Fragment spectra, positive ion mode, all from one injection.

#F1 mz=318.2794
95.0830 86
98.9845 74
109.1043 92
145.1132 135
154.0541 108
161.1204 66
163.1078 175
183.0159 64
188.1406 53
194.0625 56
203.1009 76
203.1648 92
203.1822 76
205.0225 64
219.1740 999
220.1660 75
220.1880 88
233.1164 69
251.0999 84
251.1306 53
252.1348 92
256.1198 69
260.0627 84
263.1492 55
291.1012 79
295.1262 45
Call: Ion formula probably C21H36NO+. Estimated probability 0.86. Retention time: 317 s.
Assigned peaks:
219.1740 = C15H23O+

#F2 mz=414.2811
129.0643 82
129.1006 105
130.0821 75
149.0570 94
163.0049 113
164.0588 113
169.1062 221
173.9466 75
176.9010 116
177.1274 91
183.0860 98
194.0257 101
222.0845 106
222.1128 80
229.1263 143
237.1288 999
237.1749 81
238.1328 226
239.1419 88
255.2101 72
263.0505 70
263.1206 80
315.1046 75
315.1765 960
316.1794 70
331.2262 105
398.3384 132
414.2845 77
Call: Ion formula probably C29H36NO+. This scan alone may not settle the call. Retention time: 334 s.

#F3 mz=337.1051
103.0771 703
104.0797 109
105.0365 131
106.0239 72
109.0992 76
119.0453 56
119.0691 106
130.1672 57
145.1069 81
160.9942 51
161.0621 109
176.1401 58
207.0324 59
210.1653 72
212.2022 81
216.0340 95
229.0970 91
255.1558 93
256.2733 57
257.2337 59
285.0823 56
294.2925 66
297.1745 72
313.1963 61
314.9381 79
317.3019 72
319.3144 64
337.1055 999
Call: Composition C18H18NaO5+; not identified further. Another ion of the same compound would help confirm this. Retention time: 338 s.

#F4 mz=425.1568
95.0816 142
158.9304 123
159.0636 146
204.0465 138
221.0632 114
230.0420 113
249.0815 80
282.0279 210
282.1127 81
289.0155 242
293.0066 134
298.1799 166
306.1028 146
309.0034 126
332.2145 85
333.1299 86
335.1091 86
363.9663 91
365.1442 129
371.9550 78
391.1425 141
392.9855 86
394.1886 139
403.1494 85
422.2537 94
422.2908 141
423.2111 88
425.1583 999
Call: Ion formula probably C22H26NaO7+. Retention time: 286 s.

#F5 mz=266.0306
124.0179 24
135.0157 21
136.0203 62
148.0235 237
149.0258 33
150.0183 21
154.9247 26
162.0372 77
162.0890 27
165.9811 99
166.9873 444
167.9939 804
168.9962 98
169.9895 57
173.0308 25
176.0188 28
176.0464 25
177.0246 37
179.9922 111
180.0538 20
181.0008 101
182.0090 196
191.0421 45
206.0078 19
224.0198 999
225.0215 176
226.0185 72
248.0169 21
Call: Tentatively 3-(1,3-Benzothiazol-2-ylthio)pentane-2,4-dione, CC(=O)C(Sc1nc2ccccc2s1)C(C)=O (C12H11NO2S2, [M+H]+). This scan alone may not settle the call. Estimated probability 0.69. Retention time: 340 s.
Structure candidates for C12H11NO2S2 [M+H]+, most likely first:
3-(1,3-Benzothiazol-2-ylthio)pentane-2,4-dione, CC(=O)C(Sc1nc2ccccc2s1)C(C)=O 69%
none of these 31%
Assigned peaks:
136.0203 = C7H6NS+
162.0372 = C9H8NS+
167.9939 = C7H6NS2+
179.9922 = C8H6NS2+
182.0090 = C8H8NS2+
224.0198 = C10H10NOS2+

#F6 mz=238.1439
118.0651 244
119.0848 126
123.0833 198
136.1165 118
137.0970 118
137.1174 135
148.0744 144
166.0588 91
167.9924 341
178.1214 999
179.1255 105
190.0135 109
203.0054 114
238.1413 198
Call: Ion formula probably C13H20NO3+. Estimated probability 0.79. Retention time: 290 s.
Assigned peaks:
118.0651 = C8H8N+
119.0848 = C9H11+
137.0970 = C9H13O+
148.0744 = C9H10NO+
178.1214 = C11H16NO+
238.1413 = C13H20NO3+ (precursor)

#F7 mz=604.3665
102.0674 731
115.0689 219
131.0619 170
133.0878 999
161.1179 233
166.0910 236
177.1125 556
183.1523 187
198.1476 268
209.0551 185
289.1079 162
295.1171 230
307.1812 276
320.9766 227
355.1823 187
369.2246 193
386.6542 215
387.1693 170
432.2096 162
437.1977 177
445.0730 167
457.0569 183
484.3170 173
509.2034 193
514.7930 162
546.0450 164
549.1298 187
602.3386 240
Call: Ion formula probably C30H54NO11+. Retention time: 233 s.

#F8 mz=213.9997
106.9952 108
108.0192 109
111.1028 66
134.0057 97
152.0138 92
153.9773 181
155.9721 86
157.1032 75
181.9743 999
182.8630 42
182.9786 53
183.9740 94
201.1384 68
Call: Ion formula probably C8H8NO2S2+. This scan alone may not settle the call. Retention time: 256 s.

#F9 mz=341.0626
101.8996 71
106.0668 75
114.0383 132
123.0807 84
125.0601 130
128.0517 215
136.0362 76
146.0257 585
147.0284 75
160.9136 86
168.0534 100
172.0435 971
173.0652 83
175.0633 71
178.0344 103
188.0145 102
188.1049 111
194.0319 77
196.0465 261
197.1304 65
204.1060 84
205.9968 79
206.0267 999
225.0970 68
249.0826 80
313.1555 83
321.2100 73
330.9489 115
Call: C14H17N2O4S2+; most likely C14H16N2O4S2 as [M+H]+. No structure assigned. Estimated probability 0.81. Retention time: 229 s.
Assigned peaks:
123.0807 = C8H11O+
125.0601 = C7H9O2+
128.0517 = C6H10NS+
146.0257 = C5H8NO2S+
172.0435 = C7H10NO2S+
178.0344 = C6H12NOS2+
188.0145 = C10H6NOS+
206.0267 = C10H8NO2S+

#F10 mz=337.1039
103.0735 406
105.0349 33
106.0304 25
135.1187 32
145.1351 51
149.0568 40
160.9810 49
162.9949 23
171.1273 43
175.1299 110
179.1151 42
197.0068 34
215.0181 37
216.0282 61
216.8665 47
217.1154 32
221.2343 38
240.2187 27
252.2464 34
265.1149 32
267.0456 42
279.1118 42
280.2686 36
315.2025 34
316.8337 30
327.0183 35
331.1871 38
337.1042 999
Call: Composition C18H18NaO5+; not identified further. Another ion of the same compound would help confirm this. Retention time: 337 s.

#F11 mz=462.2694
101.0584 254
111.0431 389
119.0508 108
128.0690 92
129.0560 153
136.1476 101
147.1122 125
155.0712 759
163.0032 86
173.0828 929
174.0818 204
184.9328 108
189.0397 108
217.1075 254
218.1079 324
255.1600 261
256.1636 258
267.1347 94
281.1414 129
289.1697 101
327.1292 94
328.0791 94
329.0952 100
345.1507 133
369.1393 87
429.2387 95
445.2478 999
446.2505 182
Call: Ion formula probably C22H40NO9+. Estimated probability 0.65. Retention time: 327 s.
Assigned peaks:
101.0584 = C5H9O2+
111.0431 = C6H7O2+
155.0712 = C8H11O3+
189.0397 = C7H9O6+
217.1075 = C10H17O5+
255.1600 = C14H23O4+
345.1507 = C16H25O8+

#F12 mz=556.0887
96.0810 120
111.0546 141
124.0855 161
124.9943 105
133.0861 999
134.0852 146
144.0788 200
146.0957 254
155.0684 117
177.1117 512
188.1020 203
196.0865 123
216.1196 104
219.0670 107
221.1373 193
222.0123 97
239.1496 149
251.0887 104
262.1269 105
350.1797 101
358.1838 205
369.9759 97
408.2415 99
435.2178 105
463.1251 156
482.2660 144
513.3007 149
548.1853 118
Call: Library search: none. No confident formula. Small ions: 96.0810 C6H10N+. Retention time: 259 s.

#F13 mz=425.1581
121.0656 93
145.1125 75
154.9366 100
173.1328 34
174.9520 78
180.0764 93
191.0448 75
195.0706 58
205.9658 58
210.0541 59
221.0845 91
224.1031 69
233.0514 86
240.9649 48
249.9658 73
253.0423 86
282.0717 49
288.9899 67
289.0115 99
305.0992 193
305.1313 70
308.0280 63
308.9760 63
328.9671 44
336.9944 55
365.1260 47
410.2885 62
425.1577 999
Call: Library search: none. No confident formula. Small ions: 173.1328 C13H17+, 121.0656 C8H9O+. Retention time: 285 s.

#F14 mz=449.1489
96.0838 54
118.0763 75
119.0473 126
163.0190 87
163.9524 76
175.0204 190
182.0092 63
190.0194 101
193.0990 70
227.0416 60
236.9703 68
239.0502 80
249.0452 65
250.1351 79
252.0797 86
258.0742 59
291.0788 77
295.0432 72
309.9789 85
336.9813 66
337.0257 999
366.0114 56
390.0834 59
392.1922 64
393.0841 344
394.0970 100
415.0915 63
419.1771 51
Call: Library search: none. Ranked ion formulas (unconfirmed): C20H25N4O6S+ 0.09. Neutral losses: C4H8 to 393.0841. Retention time: 288 s.

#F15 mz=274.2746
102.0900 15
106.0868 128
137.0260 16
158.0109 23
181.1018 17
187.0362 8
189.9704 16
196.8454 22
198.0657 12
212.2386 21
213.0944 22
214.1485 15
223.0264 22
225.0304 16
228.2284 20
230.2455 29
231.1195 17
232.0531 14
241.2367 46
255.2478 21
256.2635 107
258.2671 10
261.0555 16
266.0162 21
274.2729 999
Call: Composition C16H36NO2+; not identified further. Retention time: 296 s.

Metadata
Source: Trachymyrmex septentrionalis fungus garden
Acquired on: maXis
Extract: DCM:MeOH 2:1
Material: fungus garden
Method: C18 UHPLC, maXis Q-TOF ESI
Title: 20180213 NSF FGA metadata MassIVE
